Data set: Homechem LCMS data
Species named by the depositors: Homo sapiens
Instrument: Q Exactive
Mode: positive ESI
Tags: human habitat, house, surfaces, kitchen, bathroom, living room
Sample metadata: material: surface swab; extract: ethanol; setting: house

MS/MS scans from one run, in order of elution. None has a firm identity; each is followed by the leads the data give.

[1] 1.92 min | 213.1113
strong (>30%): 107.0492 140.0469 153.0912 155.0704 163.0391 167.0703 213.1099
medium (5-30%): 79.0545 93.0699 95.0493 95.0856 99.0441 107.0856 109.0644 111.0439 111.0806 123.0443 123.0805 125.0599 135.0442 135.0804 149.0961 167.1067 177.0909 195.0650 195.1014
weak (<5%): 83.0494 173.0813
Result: Mass differences fit H2O to 195.1014, C2H6O to 167.0703, C2H4O2 to 153.0912. Fragments with one fitting formula: 155.0704 C8H11O3+, 149.0961 C10H13O+, 135.0804 C9H11O+, 125.0599 C7H9O2+, 123.0805 C8H11O+, 123.0443 C7H7O2+, 111.0806 C7H11O+, 107.0856 C8H11+, 107.0492 C7H7O+, 99.0441 C5H7O2+, 95.0856 C7H11+, 95.0493 C6H7O+, 93.0699 C7H9+, 79.0545 C6H7+. No confident formula. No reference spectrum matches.

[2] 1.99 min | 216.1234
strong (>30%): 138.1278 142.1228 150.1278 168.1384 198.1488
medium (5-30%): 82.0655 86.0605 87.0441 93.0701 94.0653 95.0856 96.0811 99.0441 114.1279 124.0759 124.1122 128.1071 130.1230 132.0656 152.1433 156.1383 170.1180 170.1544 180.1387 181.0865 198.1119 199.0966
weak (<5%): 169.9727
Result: Ion formula C10H18NO4+; adduct and structure open.
Fragment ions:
199.0966 = C10H15O4+ (loss of NH3)
198.1119 = C10H16NO3+ (loss of H2O)
181.0865 = C10H13O3+ (loss of H2O + NH3)
170.1180 = C9H16NO2+ (loss of CH2O2)
99.0441 = C5H7O2+
95.0856 = C7H11+
93.0701 = C7H9+
87.0441 = C4H7O2+

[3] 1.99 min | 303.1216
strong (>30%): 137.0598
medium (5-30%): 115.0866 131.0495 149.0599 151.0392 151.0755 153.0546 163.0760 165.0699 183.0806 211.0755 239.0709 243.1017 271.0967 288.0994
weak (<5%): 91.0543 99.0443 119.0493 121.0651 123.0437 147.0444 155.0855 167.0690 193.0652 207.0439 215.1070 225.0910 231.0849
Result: Ion formula probably C17H19O5+. This scan alone may not settle the call.
Fragment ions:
271.0967 = C16H15O4+ (loss of CH4O)
243.1017 = C15H15O3+ (loss of C2H4O2)
239.0709 = C15H11O3+ (loss of C2H8O2)
225.0910 = C15H13O2+ (loss of C2H6O3)
211.0755 = C14H11O2+ (loss of C3H8O3)
193.0652 = C14H9O+
183.0806 = C13H11O+
165.0699 = C13H9+
163.0760 = C10H11O2+
153.0546 = C8H9O3+
151.0755 = C9H11O2+
151.0392 = C8H7O3+
149.0599 = C9H9O2+
137.0598 = C8H9O2+
131.0495 = C9H7O+
123.0437 = C7H7O2+

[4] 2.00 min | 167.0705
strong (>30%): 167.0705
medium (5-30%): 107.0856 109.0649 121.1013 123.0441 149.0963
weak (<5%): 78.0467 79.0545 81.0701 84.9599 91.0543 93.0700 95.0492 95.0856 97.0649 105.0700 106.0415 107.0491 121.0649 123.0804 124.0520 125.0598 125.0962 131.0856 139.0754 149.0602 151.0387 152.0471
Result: Likely formula C9H10O3 ([M+H]+, ion C9H11O3+).
Fragment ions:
167.0705 = C9H11O3+ precursor
152.0471 = C8H8O3+•
151.0387 = C8H7O3+ (loss of CH4)
149.0602 = C9H9O2+ (loss of H2O)
139.0754 = C8H11O2+ (loss of CO)
125.0598 = C7H9O2+ (loss of C2H2O)
124.0520 = C7H8O2+•
123.0804 = C8H11O+ (loss of CO2)
123.0441 = C7H7O2+ (loss of C2H4O)
121.0649 = C8H9O+ (loss of CH2O2)
109.0649 = C7H9O+ (loss of C2H2O2)
107.0491 = C7H7O+ (loss of C2H4O2)
106.0415 = C7H6O+•
105.0700 = C8H9+ (loss of CH2O3)
97.0649 = C6H9O+ (loss of C3H2O2)
95.0856 = C7H11+ (loss of C2O3)
95.0492 = C6H7O+ (loss of C3H4O2)
93.0700 = C7H9+ (loss of C2H2O3)
91.0543 = C7H7+ (loss of C2H4O3)
81.0701 = C6H9+ (loss of C3H2O3)
79.0545 = C6H7+ (loss of C3H4O3)
78.0467 = C6H6+•

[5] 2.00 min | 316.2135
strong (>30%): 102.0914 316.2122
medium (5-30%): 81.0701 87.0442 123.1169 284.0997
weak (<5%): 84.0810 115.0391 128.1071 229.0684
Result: Likely formula C16H29NO5 ([M+H]+, ion C16H30NO5+).
Chance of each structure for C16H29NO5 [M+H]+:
COC(=O)CCC(=O)OCCN1C(C)(C)CC(O)CC1(C)C (0.11)
CC1(C)CC(OC(=O)CCCC(=O)O)CC(C)(C)N1CCO (in silico) (0.03)
COC(=O)CCC(=O)OC1CC(C)(C)N(CCO)C(C)(C)C1 (in silico) (0.03)
something else (0.83)
Fragment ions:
316.2122 = C16H30NO5+ precursor
128.1071 = C7H14NO+
123.1169 = C9H15+
115.0391 = C5H7O3+
102.0914 = C5H12NO+
87.0442 = C4H7O2+
84.0810 = C5H10N+
81.0701 = C6H9+

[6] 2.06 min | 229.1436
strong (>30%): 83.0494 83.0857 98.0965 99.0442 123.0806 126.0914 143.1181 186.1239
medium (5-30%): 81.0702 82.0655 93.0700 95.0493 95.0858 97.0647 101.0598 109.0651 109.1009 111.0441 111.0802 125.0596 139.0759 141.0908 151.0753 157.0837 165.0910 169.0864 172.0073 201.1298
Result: Likely formula C12H20O4 ([M+H]+, ion C12H21O4+). This scan alone may not settle the call.
Fragment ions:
169.0864 = C9H13O3+ (loss of C3H8O)
165.0910 = C10H13O2+ (loss of C2H8O2)
151.0753 = C9H11O2+ (loss of C3H10O2)
141.0908 = C8H13O2+ (loss of C4H8O2)
139.0759 = C8H11O2+ (loss of C4H10O2)
125.0596 = C7H9O2+
123.0806 = C8H11O+
111.0802 = C7H11O+
111.0441 = C6H7O2+
109.1009 = C8H13+
109.0651 = C7H9O+
101.0598 = C5H9O2+
99.0442 = C5H7O2+
97.0647 = C6H9O+
95.0858 = C7H11+
95.0493 = C6H7O+
93.0700 = C7H9+
83.0857 = C6H11+
83.0494 = C5H7O+
81.0702 = C6H9+

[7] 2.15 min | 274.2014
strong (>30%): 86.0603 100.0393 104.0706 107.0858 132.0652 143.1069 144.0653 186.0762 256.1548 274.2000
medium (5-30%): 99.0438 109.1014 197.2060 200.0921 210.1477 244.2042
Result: Ion formula probably C14H28NO4+.
Fragment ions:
274.2000 = C14H28NO4+ precursor
144.0653 = C6H10NO3+
143.1069 = C8H15O2+
132.0652 = C5H10NO3+
109.1014 = C8H13+
107.0858 = C8H11+
104.0706 = C4H10NO2+
100.0393 = C4H6NO2+
99.0438 = C5H7O2+
86.0603 = C4H8NO+

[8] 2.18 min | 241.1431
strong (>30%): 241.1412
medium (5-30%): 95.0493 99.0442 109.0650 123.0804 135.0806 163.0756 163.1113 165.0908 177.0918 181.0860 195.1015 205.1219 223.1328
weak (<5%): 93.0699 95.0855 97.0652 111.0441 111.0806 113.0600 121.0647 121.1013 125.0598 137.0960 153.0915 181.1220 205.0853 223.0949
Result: Mass differences fit H2O to 223.1328, 2 H2O to 205.1219, C2H6O to 195.1015, C2H4O2 to 181.1220. Formula candidates: C13H21O4+, score 0.87. Top candidate: [M+H]+ of C13H20O4. Under C13H21O4+: fragment formulas: 223.1328 C13H19O3+, 205.1219 C13H17O2+, 195.1015 C11H15O3+, 181.1220 C11H17O2+, 181.0860 C10H13O3+, 177.0918 C11H13O2+, 165.0908 C10H13O2+, 163.1113 C11H15O+, 163.0756 C10H11O2+, 153.0915 C9H13O2+, 137.0960 C9H13O+, 135.0806 C9H11O+, 125.0598 C7H9O2+, 123.0804 C8H11O+, 121.1013 C9H13+, 121.0647 C8H9O+, 113.0600 C6H9O2+, 111.0806 C7H11O+, 111.0441 C6H7O2+, 109.0650 C7H9O+, 99.0442 C5H7O2+, 97.0652 C6H9O+, 95.0855 C7H11+, 95.0493 C6H7O+, 93.0699 C7H9+. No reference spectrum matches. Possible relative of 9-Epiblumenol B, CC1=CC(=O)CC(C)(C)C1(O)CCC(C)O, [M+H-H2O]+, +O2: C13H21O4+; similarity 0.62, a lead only.

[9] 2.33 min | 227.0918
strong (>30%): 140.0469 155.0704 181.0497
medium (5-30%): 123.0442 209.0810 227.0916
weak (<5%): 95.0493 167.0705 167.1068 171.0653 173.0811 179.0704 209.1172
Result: [M+H]+ of C11H14O5; a weak lead is COc1cc(C(=O)CCO)cc(OC)c1O or something close to it. Class: Organooxygen compounds.
Chance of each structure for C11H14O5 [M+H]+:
COc1cc(C(=O)CCO)cc(OC)c1O (0.40)
something else (0.60)
Fragment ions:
227.0916 = C11H15O5+ precursor
209.0810 = C11H13O4+ (loss of H2O)
181.0497 = C9H9O4+ (loss of C2H6O)
167.0705 = C9H11O3+ (loss of C2H4O2)
155.0704 = C8H11O3+ (loss of C3H4O2)
140.0469 = C7H8O3+•
123.0442 = C7H7O2+

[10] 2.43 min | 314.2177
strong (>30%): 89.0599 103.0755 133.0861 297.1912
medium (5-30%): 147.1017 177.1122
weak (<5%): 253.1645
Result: [M+NH4]+ of C13H28O7, probably hexaethylene glycol monomethyl ether, COCCOCCOCCOCCOCCOCCO.
Chance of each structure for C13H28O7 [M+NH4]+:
hexaethylene glycol monomethyl ether, COCCOCCOCCOCCOCCOCCO (0.80)
something else (0.20)
Fragment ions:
297.1912 = C13H29O7+ (loss of NH3)
147.1017 = C7H15O3+
133.0861 = C6H13O3+
103.0755 = C5H11O2+
89.0599 = C4H9O2+

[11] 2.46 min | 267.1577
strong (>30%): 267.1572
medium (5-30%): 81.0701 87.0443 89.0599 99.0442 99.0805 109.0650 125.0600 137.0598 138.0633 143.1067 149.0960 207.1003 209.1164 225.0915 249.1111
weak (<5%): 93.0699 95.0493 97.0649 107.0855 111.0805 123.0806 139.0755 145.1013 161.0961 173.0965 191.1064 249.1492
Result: Ion formula probably C13H24NaO4+. This scan alone may not settle the call.
Chance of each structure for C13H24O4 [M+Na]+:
6-(1-hydroxybutyl)-2,2,6-trimethyloxane-3-carboxylic acid, CCCC(O)C1(C)CCC(C(=O)O)C(C)(C)O1 (0.21)
CC(C)C(O)C1(C)CCC(C(=O)O)C(C)(C)O1 (0.07)
something else (0.72)
Fragment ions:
267.1572 = C13H24NaO4+ precursor
207.1003 = C10H16NaO3+ (loss of C3H8O)
161.0961 = C11H13O+
149.0960 = C10H13O+
145.1013 = C11H13+
143.1067 = C8H15O2+
139.0755 = C8H11O2+
137.0598 = C8H9O2+
125.0600 = C7H9O2+
123.0806 = C8H11O+
111.0805 = C7H11O+
109.0650 = C7H9O+
107.0855 = C8H11+
99.0805 = C6H11O+
99.0442 = C5H7O2+
97.0649 = C6H9O+
95.0493 = C6H7O+
93.0699 = C7H9+
89.0599 = C4H9O2+
87.0443 = C4H7O2+
81.0701 = C6H9+

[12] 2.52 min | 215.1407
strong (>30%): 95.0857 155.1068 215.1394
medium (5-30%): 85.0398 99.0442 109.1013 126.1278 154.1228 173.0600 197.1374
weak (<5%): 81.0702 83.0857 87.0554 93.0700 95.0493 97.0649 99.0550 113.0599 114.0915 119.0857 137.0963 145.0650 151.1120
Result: Ion formula probably C10H19N2O3+.
Fragment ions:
215.1394 = C10H19N2O3+ precursor
155.1068 = C9H15O2+ (loss of CH4N2O)
154.1228 = C9H16NO+ (loss of CH3NO2)
137.0963 = C9H13O+ (loss of CH6N2O2)
126.1278 = C8H16N+ (loss of C2H3NO3)
109.1013 = C8H13+
99.0442 = C5H7O2+
95.0857 = C7H11+
93.0700 = C7H9+
85.0398 = C3H5N2O+

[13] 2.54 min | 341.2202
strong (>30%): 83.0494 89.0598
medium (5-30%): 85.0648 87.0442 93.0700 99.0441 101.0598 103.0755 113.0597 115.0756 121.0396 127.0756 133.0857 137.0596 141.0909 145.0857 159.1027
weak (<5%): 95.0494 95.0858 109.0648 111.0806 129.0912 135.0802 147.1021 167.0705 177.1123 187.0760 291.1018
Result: Fragments with one fitting formula: 141.0909 C8H13O2+, 127.0756 C7H11O2+, 115.0756 C6H11O2+, 113.0597 C6H9O2+, 103.0755 C5H11O2+, 101.0598 C5H9O2+, 99.0441 C5H7O2+, 93.0700 C7H9+, 89.0598 C4H9O2+, 87.0442 C4H7O2+, 85.0648 C5H9O+, 83.0494 C5H7O+. Commonly read as 89.0598 (polyethylene glycol unit), though other structures fit. No confident formula. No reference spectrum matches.

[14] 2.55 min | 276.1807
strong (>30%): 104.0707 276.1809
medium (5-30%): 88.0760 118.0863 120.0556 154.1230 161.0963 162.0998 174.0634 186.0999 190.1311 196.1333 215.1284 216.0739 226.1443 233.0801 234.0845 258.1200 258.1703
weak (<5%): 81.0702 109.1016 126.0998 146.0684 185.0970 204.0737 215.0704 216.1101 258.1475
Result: Ion formula probably C13H26NO5+.

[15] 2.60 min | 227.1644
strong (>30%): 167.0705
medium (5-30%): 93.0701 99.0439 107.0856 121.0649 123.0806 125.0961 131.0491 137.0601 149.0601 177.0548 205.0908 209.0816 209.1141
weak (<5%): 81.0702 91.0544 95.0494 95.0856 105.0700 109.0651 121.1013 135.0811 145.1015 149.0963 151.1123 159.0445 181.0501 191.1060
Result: Ion formula C13H23O3+; adduct and structure open. This scan alone may not settle the call. Much of the strong signal is not assigned to this ion.
